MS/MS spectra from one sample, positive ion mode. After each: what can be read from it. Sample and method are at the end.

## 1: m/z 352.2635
352.2617 100 C24H34NO+ (precursor)
172.0764 81 C11H10NO+ loss of C13H24
184.0746 16 C12H10NO+ loss of C12H24
186.0871 16
173.0845 13
254.1517 11
159.0675 10
238.1238 7 C16H16NO+ loss of C8H18
129.0748 7
271.1870 7
91.9937 7
186.1273 7 C13H16N+ loss of C11H18O
198.0927 7 C13H12NO+ loss of C11H22
210.0829 6
123.0844 6
160.0734 6
185.0843 6
51.9825 6
217.0870 6
242.1534 6 C16H20NO+ loss of C8H14
181.0263 6
201.1643 6 C15H21+ loss of C9H13NO
Call: Ion C24H34NO+, likely [M+H]+ of C24H33NO; structure open. Class: Quinolines and derivatives. It comes off at 453 s.
Candidates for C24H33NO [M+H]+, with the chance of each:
- 2-pentadeca-6,9-dienyl-1H-quinolin-4-one, CCCCCC=CCC=CCCCCCc1cc(=O)c2ccccc2[nH]1: 0.45
- none of these: 0.55

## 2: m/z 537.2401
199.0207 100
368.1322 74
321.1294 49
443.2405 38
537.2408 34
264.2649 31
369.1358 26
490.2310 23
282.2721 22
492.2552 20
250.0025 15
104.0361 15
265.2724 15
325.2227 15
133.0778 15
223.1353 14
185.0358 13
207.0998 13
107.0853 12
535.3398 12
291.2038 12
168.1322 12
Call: Small ions: 107.0853 C8H11+. Formula: undetermined. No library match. It comes off at 458 s.

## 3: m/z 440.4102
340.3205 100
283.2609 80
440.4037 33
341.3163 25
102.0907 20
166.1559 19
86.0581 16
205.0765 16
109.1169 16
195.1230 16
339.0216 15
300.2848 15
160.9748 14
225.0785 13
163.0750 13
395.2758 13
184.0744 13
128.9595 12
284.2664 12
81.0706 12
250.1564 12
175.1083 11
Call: Tentative composition C27H54NO3+. It comes off at 463 s.

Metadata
Organism listed for the study: Homo sapiens
MS platform: maXis
Preparation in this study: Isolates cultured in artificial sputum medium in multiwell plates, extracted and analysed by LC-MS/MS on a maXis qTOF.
Material: culture
Medium: artificial sputum medium
Project: CF Strains ASM Media
Keywords: Cystic Fibrosis, isolates, pathogen
Accession: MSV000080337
